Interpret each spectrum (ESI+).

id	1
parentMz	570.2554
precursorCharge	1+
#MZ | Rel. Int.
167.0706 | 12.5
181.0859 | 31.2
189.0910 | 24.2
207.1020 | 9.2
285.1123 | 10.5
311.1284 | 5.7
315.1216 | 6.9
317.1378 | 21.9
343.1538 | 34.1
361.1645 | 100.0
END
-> [M+NH4]+ of C27H36O12; a weak lead is COc1cc(C2Oc3c(OC)cc(CCCO)cc3C2COC2OC(CO)C(O)C(O)C2O)cc(OC)c1O or something close to it. tR 4.4 min.
Fragment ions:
167.0706 C9H11O3+
181.0859 C10H13O3+
189.0910 C12H13O2+
207.1020 C12H15O3+
285.1123 C17H17O4+
311.1284 C19H19O4+
317.1378 C18H21O5+
343.1538 C20H23O5+
361.1645 C20H25O6+

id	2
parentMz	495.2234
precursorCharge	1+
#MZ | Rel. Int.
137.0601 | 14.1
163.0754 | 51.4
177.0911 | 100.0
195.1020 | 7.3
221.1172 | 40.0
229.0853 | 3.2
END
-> Ranked ion formulas (unconfirmed): C25H35O10+ 0.85; C26H31N4O6+ 0.09. If C25H35O10+: fragments: 221.1172 C13H17O3+, 195.1020 C11H15O3+, 177.0911 C11H13O2+, 163.0754 C10H11O2+, 137.0601 C8H9O2+. tR 4.5 min.

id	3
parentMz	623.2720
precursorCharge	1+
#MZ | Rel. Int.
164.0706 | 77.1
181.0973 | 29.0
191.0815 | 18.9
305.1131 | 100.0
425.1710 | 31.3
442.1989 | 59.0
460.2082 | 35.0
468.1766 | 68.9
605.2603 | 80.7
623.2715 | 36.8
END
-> C32H39N4O9+; most likely C32H38N4O9 as [M+H]+. No structure assigned. tR 4.5 min.
Fragment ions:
164.0706 C9H10NO2+
181.0973 C9H13N2O2+
191.0815 C10H11N2O2+
305.1131 C15H17N2O5+
425.1710 C23H25N2O6+
442.1989 C23H28N3O6+
460.2082 C23H30N3O7+
468.1766 C24H26N3O7+
605.2603 C32H37N4O8+
623.2715 C32H39N4O9+ (precursor)

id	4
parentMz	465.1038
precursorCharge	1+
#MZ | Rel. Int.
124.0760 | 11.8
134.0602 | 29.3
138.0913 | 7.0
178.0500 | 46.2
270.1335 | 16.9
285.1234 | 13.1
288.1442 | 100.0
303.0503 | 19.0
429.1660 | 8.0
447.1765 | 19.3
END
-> Tentative composition C21H21O12+. A better scan would help confirm this. Some main peaks are unassigned, so the spectrum may be mixed. tR 4.6 min.

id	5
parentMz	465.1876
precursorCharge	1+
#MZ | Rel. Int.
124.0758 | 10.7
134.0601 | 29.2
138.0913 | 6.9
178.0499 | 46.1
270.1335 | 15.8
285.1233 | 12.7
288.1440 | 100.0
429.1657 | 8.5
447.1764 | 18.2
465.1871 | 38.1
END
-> C22H29N2O9+; most likely C22H28N2O9 as [M+H]+. No structure assigned. A better scan would help confirm this. tR 4.6 min.
Fragment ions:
124.0758 C7H10NO+
134.0601 C8H8NO+
138.0913 C8H12NO+
178.0499 C9H8NO3+
270.1335 C13H20NO5+
285.1233 C16H17N2O3+
288.1440 C13H22NO6+
429.1657 C22H25N2O7+
447.1764 C22H27N2O8+
465.1871 C22H29N2O9+ (precursor)

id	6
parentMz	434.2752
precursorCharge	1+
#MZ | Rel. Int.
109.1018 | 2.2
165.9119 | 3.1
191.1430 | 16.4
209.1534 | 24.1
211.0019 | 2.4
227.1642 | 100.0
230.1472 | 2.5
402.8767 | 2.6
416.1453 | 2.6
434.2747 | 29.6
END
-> C21H40NO8+; most likely C21H36O8 as [M+NH4]+. No structure assigned. tR 4.6 min.
Fragment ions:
191.1430 C13H19O+
209.1534 C13H21O2+
227.1642 C13H23O3+
434.2747 C21H40NO8+ (precursor)

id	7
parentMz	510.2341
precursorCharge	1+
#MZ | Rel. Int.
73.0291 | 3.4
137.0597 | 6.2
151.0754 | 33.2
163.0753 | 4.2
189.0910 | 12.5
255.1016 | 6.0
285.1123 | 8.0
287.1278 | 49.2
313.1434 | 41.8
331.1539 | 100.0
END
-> [M+NH4]+ of C25H32O10; a weak lead is COc1cc(C2Oc3c(OC)cc(CCCO)cc3C2COC2OCC(O)C(O)C2O)ccc1O or something close to it. tR 4.6 min.
Structure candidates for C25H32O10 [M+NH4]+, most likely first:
9% COc1cc(C2Oc3c(OC)cc(CCCO)cc3C2COC2OCC(O)C(O)C2O)ccc1O
3% COc1cc(C2Oc3c(OC)cc(CCCO)cc3C2COC2OC(CO)C(O)C2O)ccc1O
88% not listed
Fragment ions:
137.0597 C8H9O2+
151.0754 C9H11O2+
163.0753 C10H11O2+
189.0910 C12H13O2+
255.1016 C16H15O3+
285.1123 C17H17O4+
287.1278 C17H19O4+
313.1434 C19H21O4+
331.1539 C19H23O5+

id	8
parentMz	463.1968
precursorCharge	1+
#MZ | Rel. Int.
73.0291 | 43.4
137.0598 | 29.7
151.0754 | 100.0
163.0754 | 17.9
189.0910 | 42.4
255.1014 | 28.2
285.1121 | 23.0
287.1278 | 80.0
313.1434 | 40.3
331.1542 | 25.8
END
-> Tentative composition C24H31O9+. tR 4.6 min.
Fragment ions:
73.0291 C3H5O2+
137.0598 C8H9O2+
151.0754 C9H11O2+
163.0754 C10H11O2+
189.0910 C12H13O2+
255.1014 C16H15O3+
285.1121 C17H17O4+
287.1278 C17H19O4+
313.1434 C19H21O4+
331.1542 C19H23O5+

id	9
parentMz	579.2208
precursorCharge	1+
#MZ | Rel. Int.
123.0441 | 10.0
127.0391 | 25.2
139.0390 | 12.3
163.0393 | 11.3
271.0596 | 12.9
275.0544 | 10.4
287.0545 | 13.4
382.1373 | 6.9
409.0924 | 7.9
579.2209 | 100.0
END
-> Tentative composition C30H36NaO10+. tR 4.7 min.
Fragment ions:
123.0441 C7H7O2+
127.0391 C6H7O3+
139.0390 C7H7O3+
163.0393 C9H7O3+
579.2209 C30H36NaO10+ (precursor)

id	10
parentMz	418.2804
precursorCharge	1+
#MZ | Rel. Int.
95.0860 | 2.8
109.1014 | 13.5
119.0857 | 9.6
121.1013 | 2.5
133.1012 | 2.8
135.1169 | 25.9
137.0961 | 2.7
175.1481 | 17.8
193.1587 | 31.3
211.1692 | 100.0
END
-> C21H40NO7+; most likely C21H36O7 as [M+NH4]+. No structure assigned. tR 4.8 min.
Fragment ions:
109.1014 C8H13+
119.0857 C9H11+
135.1169 C10H15+
175.1481 C13H19+
193.1587 C13H21O+
211.1692 C13H23O2+

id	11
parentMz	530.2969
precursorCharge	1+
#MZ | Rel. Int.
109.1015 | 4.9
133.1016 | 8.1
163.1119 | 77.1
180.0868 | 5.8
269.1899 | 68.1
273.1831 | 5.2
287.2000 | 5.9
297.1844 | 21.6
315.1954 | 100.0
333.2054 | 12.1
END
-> C26H44NO10+; most likely C26H40O10 as [M+NH4]+. No structure assigned. tR 4.8 min.
Fragment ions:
109.1015 C8H13+
133.1016 C10H13+
163.1119 C11H15O+
180.0868 C6H14NO5+
269.1899 C19H25O+
287.2000 C19H27O2+
333.2054 C20H29O4+

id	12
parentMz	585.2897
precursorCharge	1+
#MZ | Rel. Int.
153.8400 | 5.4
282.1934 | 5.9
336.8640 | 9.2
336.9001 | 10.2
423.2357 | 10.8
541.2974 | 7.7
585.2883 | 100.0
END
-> The ion is C27H46NaO12+. A better scan would help confirm this. tR 4.8 min.

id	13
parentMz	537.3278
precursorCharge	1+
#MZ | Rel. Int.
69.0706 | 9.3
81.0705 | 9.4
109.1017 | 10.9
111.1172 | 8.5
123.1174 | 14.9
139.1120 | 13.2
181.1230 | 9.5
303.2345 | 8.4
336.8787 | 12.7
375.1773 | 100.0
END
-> Low-mass fragments fit 123.1174 C9H15+, 111.1172 C8H15+, 109.1017 C8H13+, 81.0705 C6H9+, 69.0706 C5H9+. tR 4.9 min.

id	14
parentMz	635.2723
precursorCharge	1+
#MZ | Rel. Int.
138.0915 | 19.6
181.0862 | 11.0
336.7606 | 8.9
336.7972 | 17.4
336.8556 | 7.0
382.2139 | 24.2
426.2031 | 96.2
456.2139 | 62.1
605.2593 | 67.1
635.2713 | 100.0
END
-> C33H39N4O9+; most likely C33H38N4O9 as [M+H]+. No structure assigned. A better scan would help confirm this. tR 4.9 min.
Fragment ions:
138.0915 C8H12NO+
181.0862 C10H13O3+
382.2139 C22H28N3O3+
426.2031 C23H28N3O5+
456.2139 C24H30N3O6+
605.2593 C32H37N4O8+
635.2713 C33H39N4O9+ (precursor)

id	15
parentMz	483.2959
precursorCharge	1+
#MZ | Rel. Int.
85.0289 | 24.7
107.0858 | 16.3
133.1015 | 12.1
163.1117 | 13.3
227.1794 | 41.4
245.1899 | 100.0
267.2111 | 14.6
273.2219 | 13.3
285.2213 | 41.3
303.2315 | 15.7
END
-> Tentative composition C26H43O8+. A better scan would help confirm this. tR 4.9 min.
Fragment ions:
85.0289 C4H5O2+
107.0858 C8H11+
133.1015 C10H13+
163.1117 C11H15O+
227.1794 C17H23+
245.1899 C17H25O+
273.2219 C19H29O+
285.2213 C20H29O+
303.2315 C20H31O2+

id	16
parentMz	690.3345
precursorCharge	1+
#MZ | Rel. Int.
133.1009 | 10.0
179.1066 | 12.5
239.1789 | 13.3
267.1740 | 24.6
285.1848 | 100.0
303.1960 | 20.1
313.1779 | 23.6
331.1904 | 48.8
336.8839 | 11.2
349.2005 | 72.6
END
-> C32H52NO15+; most likely C32H48O15 as [M+NH4]+. No structure assigned. tR 4.9 min.
Fragment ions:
133.1009 C10H13+
179.1066 C11H15O2+
239.1789 C18H23+
267.1740 C19H23O+
285.1848 C19H25O2+
303.1960 C19H27O3+
331.1904 C20H27O4+
349.2005 C20H29O5+

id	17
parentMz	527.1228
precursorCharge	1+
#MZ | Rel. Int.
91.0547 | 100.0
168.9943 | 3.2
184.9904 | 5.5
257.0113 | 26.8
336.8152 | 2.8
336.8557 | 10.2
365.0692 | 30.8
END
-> Neutral losses: C6H10O5 to 365.0692. Low-mass fragments fit 91.0547 C7H7+. Often a marker: 91.0547 (benzyl or tropylium); isomers are possible. Ranked ion formulas (unconfirmed): C23H27O12S+ 0.20. tR 5.0 min.

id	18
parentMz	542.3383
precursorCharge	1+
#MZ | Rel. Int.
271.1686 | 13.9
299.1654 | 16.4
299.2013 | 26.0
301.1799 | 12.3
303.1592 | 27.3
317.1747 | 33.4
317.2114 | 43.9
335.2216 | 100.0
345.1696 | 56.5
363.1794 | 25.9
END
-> No confident match or formula. tR 5.0 min.

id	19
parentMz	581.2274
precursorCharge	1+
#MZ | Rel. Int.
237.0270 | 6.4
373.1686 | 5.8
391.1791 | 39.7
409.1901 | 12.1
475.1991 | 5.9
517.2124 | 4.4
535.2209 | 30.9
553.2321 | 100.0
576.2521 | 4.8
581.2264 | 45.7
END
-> Neutral losses: CO to 553.2321. Ranked ion formulas (unconfirmed): C26H37N4O9S+ 0.12. tR 5.0 min.

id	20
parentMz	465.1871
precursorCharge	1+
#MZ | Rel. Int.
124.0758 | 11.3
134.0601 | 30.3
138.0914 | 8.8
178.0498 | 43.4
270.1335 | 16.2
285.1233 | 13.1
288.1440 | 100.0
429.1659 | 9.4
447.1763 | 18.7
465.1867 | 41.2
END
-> Tentative composition C22H29N2O9+. A better scan would help confirm this. tR 5.1 min.
Fragment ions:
124.0758 C7H10NO+
134.0601 C8H8NO+
138.0914 C8H12NO+
178.0498 C9H8NO3+
270.1335 C13H20NO5+
285.1233 C16H17N2O3+
288.1440 C13H22NO6+
429.1659 C22H25N2O7+
447.1763 C22H27N2O8+
465.1867 C22H29N2O9+ (precursor)

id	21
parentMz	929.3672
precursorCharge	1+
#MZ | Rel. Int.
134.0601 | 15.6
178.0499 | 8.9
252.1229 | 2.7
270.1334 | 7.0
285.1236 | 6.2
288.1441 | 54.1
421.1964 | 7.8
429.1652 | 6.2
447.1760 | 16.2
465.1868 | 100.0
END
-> C44H57N4O18+; most likely C22H28N2O9 as [2M+H]+. No structure assigned. Another ion of the same compound would help confirm this. tR 5.1 min.
Fragment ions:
134.0601 C8H8NO+
178.0499 C9H8NO3+
270.1334 C13H20NO5+
285.1236 C16H17N2O3+
288.1441 C13H22NO6+

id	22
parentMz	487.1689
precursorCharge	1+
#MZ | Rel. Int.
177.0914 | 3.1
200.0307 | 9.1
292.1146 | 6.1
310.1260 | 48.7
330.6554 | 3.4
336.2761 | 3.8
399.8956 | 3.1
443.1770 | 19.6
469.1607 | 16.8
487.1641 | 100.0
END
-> Neutral losses: H2O to 469.1607. tR 5.1 min.

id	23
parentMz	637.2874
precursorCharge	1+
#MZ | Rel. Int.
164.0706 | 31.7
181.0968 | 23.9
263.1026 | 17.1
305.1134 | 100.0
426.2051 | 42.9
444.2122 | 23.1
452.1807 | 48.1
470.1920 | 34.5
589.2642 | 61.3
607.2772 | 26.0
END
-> Tentative composition C33H41N4O9+. A better scan would help confirm this. tR 5.1 min.
Fragment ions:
164.0706 C9H10NO2+
181.0968 C9H13N2O2+
263.1026 C13H15N2O4+
305.1134 C15H17N2O5+
470.1920 C24H28N3O7+
607.2772 C32H39N4O8+

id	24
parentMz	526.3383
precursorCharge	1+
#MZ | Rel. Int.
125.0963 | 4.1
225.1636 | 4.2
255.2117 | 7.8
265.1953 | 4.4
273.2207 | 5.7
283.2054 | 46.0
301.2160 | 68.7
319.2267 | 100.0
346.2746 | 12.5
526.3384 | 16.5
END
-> Tentative composition C28H48NO8+. tR 5.1 min.
Fragment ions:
125.0963 C8H13O+
225.1636 C17H21+
255.2117 C19H27+
265.1953 C20H25+
273.2207 C19H29O+
283.2054 C20H27O+
301.2160 C20H29O2+
319.2267 C20H31O3+
346.2746 C22H36NO2+
526.3384 C28H48NO8+ (precursor)

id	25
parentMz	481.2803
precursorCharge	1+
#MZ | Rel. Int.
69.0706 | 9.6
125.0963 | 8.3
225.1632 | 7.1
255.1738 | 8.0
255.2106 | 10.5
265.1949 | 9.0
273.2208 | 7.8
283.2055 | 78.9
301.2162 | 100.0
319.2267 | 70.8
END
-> Tentative composition C26H41O8+. tR 5.1 min.
Fragment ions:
69.0706 C5H9+
125.0963 C8H13O+
255.1738 C18H23O+
255.2106 C19H27+
273.2208 C19H29O+
283.2055 C20H27O+
301.2162 C20H29O2+
319.2267 C20H31O3+

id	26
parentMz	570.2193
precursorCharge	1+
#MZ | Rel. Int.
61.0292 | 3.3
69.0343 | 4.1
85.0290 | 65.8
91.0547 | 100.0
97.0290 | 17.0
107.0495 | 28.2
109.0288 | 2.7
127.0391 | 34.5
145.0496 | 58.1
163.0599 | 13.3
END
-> [M+NH4]+ of C26H32O13; a weak lead is O=C(OCc1ccccc1)c1ccccc1OC1OC(COC2OC(CO)C(O)C(O)C2O)C(O)C(O)C1O or something close to it. tR 5.2 min.
Structure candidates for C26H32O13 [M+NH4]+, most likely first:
18% O=C(OCc1ccccc1)c1ccccc1OC1OC(COC2OC(CO)C(O)C(O)C2O)C(O)C(O)C1O
82% not listed
Fragment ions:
69.0343 C4H5O+
85.0290 C4H5O2+
91.0547 C7H7+
97.0290 C5H5O2+
107.0495 C7H7O+
127.0391 C6H7O3+
145.0496 C6H9O4+
163.0599 C6H11O5+

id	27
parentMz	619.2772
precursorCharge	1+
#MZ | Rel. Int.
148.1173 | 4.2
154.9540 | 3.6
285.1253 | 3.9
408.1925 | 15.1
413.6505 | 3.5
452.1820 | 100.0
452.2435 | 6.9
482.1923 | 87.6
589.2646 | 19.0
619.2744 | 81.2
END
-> C33H39N4O8+; most likely C33H38N4O8 as [M+H]+. No structure assigned. tR 5.2 min.
Fragment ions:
408.1925 C23H26N3O4+
452.1820 C24H26N3O6+
452.2435 C27H34NO5+
482.1923 C25H28N3O7+
589.2646 C32H37N4O7+
619.2744 C33H39N4O8+ (precursor)

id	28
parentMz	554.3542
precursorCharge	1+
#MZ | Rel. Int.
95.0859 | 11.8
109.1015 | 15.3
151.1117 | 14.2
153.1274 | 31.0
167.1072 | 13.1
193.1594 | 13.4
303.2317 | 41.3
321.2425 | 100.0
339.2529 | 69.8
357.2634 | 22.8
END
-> C26H52NO11+; most likely C26H48O11 as [M+NH4]+. No structure assigned. tR 5.2 min.
Fragment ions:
95.0859 C7H11+
109.1015 C8H13+
151.1117 C10H15O+
153.1274 C10H17O+
167.1072 C10H15O2+
193.1594 C13H21O+
303.2317 C20H31O2+
357.2634 C20H37O5+

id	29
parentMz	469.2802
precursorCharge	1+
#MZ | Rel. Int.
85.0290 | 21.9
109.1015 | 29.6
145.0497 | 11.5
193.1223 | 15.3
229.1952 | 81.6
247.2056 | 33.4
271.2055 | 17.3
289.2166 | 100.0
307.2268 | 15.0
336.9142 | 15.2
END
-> Tentative composition C25H41O8+. tR 5.3 min.
Fragment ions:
85.0290 C4H5O2+
109.1015 C8H13+
145.0497 C6H9O4+
193.1223 C12H17O2+
229.1952 C17H25+
247.2056 C17H27O+
271.2055 C19H27O+
289.2166 C19H29O2+
307.2268 C19H31O3+

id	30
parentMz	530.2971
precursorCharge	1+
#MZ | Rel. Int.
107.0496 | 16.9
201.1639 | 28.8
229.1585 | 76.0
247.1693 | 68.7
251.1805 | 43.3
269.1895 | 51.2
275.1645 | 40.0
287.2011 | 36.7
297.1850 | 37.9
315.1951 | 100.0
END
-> Tentative composition C26H44NO10+. tR 5.4 min.
Structure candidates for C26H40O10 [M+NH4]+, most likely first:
10% C=C1C2CC(O)C3C4(C)CCCC(C)(C(=O)OC5OC(CO)C(O)C(O)C5O)C4CC(O)C3(C2)C1O
90% not listed
Fragment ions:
107.0496 C7H7O+
201.1639 C15H21+
229.1585 C16H21O+
247.1693 C16H23O2+
251.1805 C19H23+
269.1895 C19H25O+
275.1645 C17H23O3+
287.2011 C19H27O2+

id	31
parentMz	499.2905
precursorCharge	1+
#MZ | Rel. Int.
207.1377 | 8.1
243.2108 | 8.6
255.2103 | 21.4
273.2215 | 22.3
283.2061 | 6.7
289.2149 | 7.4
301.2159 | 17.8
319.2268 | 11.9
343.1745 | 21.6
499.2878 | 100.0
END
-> Neutral losses: C6H12O6 to 319.2268. tR 5.4 min.

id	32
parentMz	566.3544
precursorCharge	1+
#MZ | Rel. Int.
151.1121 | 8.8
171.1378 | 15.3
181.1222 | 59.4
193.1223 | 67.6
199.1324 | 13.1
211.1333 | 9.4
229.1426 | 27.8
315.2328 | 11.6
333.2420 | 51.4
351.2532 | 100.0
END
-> C27H52NO11+; most likely C27H48O11 as [M+NH4]+. No structure assigned. tR 5.4 min.

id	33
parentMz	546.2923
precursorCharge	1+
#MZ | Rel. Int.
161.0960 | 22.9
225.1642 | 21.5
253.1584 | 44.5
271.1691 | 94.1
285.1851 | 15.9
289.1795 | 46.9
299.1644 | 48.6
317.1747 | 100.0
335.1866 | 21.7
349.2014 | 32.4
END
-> C26H44NO11+; most likely C26H40O11 as [M+NH4]+. No structure assigned. tR 5.5 min.
Fragment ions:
161.0960 C11H13O+
225.1642 C17H21+
253.1584 C18H21O+
271.1691 C18H23O2+
285.1851 C19H25O2+
289.1795 C18H25O3+
299.1644 C19H23O3+
335.1866 C19H27O5+
349.2014 C20H29O5+

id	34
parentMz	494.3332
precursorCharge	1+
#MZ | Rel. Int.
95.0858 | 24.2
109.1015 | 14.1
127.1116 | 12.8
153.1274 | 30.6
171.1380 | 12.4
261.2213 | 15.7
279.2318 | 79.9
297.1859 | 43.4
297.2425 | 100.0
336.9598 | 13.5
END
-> Tentative composition C24H48NO9+. tR 5.7 min.
Fragment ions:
95.0858 C7H11+
109.1015 C8H13+
127.1116 C8H15O+
153.1274 C10H17O+
171.1380 C10H19O2+
261.2213 C18H29O+
297.2425 C18H33O3+

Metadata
Organism: Wollemia nobilis
Instrument: Orbitrap Fusion
Setting: botanical garden, adult live plants
Material: leaf
Data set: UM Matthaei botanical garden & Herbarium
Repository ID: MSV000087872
